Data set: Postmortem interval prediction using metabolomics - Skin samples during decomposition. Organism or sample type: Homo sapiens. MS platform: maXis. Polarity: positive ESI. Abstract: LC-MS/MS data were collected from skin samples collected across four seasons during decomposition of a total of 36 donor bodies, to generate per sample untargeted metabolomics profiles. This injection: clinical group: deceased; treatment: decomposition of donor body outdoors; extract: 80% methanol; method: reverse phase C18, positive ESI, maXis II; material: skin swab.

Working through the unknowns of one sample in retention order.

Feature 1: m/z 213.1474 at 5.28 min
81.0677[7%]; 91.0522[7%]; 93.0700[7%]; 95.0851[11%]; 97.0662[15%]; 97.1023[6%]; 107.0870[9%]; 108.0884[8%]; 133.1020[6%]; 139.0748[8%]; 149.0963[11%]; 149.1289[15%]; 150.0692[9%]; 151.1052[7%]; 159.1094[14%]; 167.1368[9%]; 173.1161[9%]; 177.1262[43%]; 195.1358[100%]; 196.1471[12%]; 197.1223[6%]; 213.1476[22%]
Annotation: Ion formula C12H21O3+; adduct and structure open.

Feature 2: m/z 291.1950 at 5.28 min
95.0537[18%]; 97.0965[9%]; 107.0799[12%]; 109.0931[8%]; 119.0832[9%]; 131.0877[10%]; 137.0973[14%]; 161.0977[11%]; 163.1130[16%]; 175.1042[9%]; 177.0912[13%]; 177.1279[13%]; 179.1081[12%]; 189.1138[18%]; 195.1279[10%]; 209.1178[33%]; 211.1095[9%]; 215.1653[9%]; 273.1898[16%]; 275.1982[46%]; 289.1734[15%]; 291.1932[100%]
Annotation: Ion formula probably C18H27O3+.

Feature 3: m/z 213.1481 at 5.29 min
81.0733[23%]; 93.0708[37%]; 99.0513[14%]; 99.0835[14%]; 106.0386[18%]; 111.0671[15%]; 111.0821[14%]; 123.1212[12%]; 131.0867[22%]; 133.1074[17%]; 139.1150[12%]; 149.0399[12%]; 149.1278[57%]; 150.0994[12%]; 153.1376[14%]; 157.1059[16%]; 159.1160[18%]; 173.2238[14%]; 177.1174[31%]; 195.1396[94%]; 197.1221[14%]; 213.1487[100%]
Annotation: Ion formula C12H21O3+; adduct and structure open.

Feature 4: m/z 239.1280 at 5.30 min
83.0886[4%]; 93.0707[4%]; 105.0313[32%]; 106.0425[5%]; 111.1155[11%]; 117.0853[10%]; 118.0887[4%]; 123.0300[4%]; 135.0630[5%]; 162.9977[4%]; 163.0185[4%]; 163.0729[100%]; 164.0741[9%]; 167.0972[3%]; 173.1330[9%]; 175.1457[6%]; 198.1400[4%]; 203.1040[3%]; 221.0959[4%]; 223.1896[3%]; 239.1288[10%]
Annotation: Ion formula C13H19O4+; adduct and structure open. This scan alone may not settle the call. Much of the strong signal is not assigned to this ion.

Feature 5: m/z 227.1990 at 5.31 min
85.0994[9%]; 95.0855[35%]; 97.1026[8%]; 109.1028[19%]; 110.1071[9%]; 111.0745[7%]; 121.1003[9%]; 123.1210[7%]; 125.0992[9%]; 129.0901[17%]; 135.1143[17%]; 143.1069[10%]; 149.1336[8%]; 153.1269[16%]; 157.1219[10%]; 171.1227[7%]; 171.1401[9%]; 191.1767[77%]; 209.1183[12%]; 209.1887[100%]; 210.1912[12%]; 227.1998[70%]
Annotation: [M+H]+ of C14H26O2; a weak lead is delta-Tetradecalactone, CCCCCCCCCC1CCCC(=O)O1 or something close to it. Estimated probability 0.51.
Peaks: 85.0994 C6H13+ (C8H14O2 lost); 95.0855 C7H11+ (C7H16O2 lost); 97.1026 C7H13+ (C7H14O2 lost); 109.1028 C8H13+ (C6H14O2 lost); 121.1003 C9H13+ (C5H14O2 lost); 129.0901 C7H13O2+ (C7H14 lost); 143.1069 C8H15O2+ (C6H12 lost); 149.1336 C11H17+ (C3H10O2 lost); 153.1269 C10H17O+ (C4H10O lost); 157.1219 C9H17O2+ (C5H10 lost); 209.1887 C14H25O+ (H2O lost); 227.1998 C14H27O2+ precursor
Chance of each structure for C14H26O2 [M+H]+: 19% delta-Tetradecalactone, CCCCCCCCCC1CCCC(=O)O1; 7% gamma-Tetradecalactone, CCCCCCCCCCC1CCC(=O)O1; 4% 8-heptyloxocan-2-one, CCCCCCCC1CCCCCC(=O)O1; 70% not listed

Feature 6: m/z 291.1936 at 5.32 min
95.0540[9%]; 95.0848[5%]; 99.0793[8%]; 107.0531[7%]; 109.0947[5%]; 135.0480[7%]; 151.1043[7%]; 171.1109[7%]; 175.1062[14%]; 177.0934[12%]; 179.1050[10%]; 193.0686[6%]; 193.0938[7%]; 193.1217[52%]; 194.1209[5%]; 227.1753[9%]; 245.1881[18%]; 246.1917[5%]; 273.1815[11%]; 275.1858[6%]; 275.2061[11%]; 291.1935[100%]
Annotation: Ion formula probably C18H27O3+.

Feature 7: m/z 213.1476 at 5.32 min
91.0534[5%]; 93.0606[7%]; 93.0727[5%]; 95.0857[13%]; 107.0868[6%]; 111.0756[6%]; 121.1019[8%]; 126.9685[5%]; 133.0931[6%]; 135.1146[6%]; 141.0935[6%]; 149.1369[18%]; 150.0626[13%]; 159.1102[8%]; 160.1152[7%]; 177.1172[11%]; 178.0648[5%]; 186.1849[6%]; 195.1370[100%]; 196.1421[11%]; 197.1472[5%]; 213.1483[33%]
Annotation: Ion formula probably C12H21O3+. Estimated probability 0.87.
Peaks: 91.0534 C7H7+ (C5H14O3 lost); 95.0857 C7H11+ (C5H10O3 lost); 107.0868 C8H11+ (C4H10O3 lost); 121.1019 C9H13+ (C3H8O3 lost); 195.1370 C12H19O2+ (H2O lost); 213.1483 C12H21O3+ precursor

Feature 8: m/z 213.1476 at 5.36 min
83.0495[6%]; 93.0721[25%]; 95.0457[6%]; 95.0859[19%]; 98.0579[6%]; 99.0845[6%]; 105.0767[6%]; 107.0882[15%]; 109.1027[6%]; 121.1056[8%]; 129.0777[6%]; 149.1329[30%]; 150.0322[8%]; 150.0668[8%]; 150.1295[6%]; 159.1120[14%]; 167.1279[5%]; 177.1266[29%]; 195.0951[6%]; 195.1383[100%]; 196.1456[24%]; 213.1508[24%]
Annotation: Likely formula C12H20O3 ([M+H]+, ion C12H21O3+). Estimated probability 0.75.
Peaks: 83.0495 C5H7O+ (C7H14O2 lost); 95.0859 C7H11+ (C5H10O3 lost); 109.1027 C8H13+ (C4H8O3 lost); 149.1329 C11H17+ (CH2O2 + H2O lost); 177.1266 C12H17O+ (2 H2O lost); 195.1383 C12H19O2+ (H2O lost); 213.1508 C12H21O3+ precursor

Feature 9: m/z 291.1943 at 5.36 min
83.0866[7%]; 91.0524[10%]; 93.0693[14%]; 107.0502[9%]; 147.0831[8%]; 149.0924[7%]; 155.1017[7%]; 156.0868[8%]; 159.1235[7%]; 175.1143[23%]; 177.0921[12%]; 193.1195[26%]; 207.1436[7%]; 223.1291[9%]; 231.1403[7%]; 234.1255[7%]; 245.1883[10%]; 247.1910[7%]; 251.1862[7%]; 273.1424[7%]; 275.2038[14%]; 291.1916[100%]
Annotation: Mass differences fit CH2O2 to 245.1883. Small ions: 83.0866 C6H11+.

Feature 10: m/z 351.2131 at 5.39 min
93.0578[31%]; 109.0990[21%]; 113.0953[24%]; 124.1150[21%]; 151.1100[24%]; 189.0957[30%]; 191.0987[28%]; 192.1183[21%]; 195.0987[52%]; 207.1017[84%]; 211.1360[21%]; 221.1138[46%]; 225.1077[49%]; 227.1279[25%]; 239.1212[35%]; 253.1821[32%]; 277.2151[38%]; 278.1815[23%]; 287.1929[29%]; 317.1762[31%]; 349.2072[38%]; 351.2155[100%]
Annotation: Ion formula probably C20H31O5+. This scan alone may not settle the call. Much of the strong signal is not assigned to this ion.

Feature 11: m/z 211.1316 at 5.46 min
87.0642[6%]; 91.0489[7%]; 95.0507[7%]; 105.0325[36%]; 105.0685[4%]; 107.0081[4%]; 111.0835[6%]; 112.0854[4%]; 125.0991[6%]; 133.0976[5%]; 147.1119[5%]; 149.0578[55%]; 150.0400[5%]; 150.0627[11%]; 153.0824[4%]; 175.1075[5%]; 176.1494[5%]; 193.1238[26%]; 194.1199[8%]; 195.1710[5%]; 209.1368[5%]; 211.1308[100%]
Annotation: Ion formula probably C12H19O3+.

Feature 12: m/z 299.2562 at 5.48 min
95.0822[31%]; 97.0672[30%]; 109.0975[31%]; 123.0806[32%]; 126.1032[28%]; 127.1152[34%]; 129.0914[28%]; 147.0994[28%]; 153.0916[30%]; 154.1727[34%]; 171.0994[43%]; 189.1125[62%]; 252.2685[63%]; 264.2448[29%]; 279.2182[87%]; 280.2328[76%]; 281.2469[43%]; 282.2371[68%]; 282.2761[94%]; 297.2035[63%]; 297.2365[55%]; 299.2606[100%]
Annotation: Ion formula probably C18H35O3+. This scan alone may not settle the call. Much of the strong signal is not assigned to this ion.

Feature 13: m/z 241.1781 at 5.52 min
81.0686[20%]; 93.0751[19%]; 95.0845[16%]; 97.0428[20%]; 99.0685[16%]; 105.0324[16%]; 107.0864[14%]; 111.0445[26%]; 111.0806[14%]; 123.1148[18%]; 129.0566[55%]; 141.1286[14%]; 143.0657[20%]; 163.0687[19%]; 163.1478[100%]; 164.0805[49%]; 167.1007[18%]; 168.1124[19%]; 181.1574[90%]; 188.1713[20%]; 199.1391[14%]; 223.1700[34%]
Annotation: Ion formula probably C14H25O3+.

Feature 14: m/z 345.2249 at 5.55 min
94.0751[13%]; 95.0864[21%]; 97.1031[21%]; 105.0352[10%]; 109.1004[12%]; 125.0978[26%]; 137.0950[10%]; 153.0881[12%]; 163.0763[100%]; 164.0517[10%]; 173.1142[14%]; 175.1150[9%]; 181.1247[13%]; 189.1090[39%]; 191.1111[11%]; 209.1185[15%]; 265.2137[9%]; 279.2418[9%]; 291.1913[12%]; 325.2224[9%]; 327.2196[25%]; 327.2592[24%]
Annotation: Ion formula probably C18H33O6+. This scan alone may not settle the call. Estimated probability 0.77.
Peaks: 95.0864 C7H11+; 105.0352 C7H5O+; 109.1004 C8H13+; 125.0978 C8H13O+; 137.0950 C9H13O+; 163.0763 C10H11O2+ (C8H22O4 lost); 265.2137 C17H29O2+ (CH4O4 lost); 327.2196 C18H31O5+ (H2O lost)

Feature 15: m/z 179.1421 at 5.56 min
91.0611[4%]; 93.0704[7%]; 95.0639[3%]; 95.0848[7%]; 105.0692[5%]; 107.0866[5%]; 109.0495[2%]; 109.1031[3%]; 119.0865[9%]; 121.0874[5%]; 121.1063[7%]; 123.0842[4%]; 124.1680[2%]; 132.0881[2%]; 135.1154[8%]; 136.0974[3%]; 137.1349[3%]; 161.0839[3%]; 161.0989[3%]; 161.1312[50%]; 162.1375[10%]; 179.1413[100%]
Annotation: Likely formula C12H18O ([M+H]+, ion C12H19O+). This scan alone may not settle the call. Estimated probability 0.70.
Peaks: 93.0704 C7H9+ (C5H10O lost); 95.0848 C7H11+ (C5H8O lost); 105.0692 C8H9+ (C4H10O lost); 107.0866 C8H11+ (C4H8O lost); 119.0865 C9H11+ (C3H8O lost); 135.1154 C10H15+ (C2H4O lost); 161.1312 C12H17+ (H2O lost); 179.1413 C12H19O+ precursor

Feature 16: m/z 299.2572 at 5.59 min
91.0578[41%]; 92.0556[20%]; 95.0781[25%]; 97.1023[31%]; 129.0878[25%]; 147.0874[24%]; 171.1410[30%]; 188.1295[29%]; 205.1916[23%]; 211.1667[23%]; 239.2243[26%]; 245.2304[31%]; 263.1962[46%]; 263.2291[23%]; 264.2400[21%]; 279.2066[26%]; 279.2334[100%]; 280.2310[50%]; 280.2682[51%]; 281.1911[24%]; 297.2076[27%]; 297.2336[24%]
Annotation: Small ions: 97.1023 C7H13+.

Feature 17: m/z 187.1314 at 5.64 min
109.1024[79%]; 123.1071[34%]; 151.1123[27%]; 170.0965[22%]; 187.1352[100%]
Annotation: Ion formula probably C10H19O3+. This scan alone may not settle the call. Estimated probability 0.68.
Peaks: 109.1024 C8H13+ (C2H6O3 lost); 151.1123 C10H15O+ (2 H2O lost); 187.1352 C10H19O3+ precursor
Chance of each structure for C10H18O3 [M+H]+: 10% 5-(2-hydroxy-3-methylbutyl)-4-methyloxolan-2-one, CC(C)C(O)CC1OC(=O)CC1C; 90% not listed

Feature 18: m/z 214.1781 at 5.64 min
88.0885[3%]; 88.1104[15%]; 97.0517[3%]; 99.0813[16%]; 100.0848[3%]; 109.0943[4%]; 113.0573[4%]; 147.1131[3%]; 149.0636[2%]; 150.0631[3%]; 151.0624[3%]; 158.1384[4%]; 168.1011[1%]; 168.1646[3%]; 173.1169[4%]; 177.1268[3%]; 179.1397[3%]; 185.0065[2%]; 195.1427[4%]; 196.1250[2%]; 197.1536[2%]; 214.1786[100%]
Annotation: Mass differences fit NH3 to 197.1536. Small ions: 158.1384 C6H16N5+, 88.1104 C5H14N+. Formula candidates: C12H24NO2+, score 0.38.

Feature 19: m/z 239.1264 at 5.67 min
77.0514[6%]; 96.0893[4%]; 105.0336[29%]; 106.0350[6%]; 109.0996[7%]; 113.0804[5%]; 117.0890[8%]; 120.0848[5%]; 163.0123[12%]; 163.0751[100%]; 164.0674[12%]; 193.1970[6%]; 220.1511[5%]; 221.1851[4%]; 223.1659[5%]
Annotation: Likely formula C13H18O4 ([M+H]+, ion C13H19O4+). This scan alone may not settle the call. Estimated probability 0.93.
Peaks: 105.0336 C7H5O+ (C6H14O3 lost); 109.0996 C8H13+ (C5H6O4 lost); 163.0751 C10H11O2+ (C3H8O2 lost)
Chance of each structure for C13H18O4 [M+H]+: 17% 1-(2-hydroxypropoxy)propan-2-yl benzoate, CC(O)COCC(C)OC(=O)c1ccccc1; 8% 1-(1-hydroxypropan-2-yloxy)propan-2-yl benzoate, CC(CO)OCC(C)OC(=O)c1ccccc1; 8% 2-(2-hydroxypropoxy)propyl benzoate, CC(O)COC(C)COC(=O)c1ccccc1; 5% 3-(3-hydroxypropoxy)propyl benzoate, O=C(OCCCOCCCO)c1ccccc1; 4% 2-(1-hydroxypropan-2-yloxy)propyl benzoate, CC(CO)OC(C)COC(=O)c1ccccc1; 58% not listed

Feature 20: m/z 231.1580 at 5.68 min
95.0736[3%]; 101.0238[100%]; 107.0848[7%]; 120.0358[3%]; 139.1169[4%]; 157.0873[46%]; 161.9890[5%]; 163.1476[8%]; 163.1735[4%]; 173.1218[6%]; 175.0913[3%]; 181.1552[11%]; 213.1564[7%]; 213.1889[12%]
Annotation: Tentatively Dibutyl succinate, CCCCOC(=O)CCC(=O)OCCCC (C12H22O4, [M+H]+). This scan alone may not settle the call. Estimated probability 0.69.
Peaks: 101.0238 C4H5O3+ (C8H18O lost); 107.0848 C8H11+ (C4H12O4 lost); 157.0873 C8H13O3+ (C4H10O lost)
Chance of each structure for C12H22O4 [M+H]+: 69% Dibutyl succinate, CCCCOC(=O)CCC(=O)OCCCC; 4% Diisobutyl succinate, CC(C)COC(=O)CCC(=O)OCC(C)C; 27% not listed

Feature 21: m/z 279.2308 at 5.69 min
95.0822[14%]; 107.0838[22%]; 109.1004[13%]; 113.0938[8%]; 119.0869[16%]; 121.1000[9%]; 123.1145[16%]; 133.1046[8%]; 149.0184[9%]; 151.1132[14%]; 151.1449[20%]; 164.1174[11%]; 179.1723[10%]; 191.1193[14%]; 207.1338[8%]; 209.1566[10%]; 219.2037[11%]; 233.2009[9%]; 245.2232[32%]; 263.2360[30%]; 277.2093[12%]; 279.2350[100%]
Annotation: Ion formula probably C18H31O2+.

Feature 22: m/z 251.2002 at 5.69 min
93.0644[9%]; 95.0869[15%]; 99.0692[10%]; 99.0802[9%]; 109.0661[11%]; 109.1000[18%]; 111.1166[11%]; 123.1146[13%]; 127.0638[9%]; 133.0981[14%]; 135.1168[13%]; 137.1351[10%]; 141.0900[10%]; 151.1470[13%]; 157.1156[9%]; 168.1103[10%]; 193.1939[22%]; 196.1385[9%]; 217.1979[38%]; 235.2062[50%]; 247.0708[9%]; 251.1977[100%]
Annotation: Ion formula probably C16H27O2+.
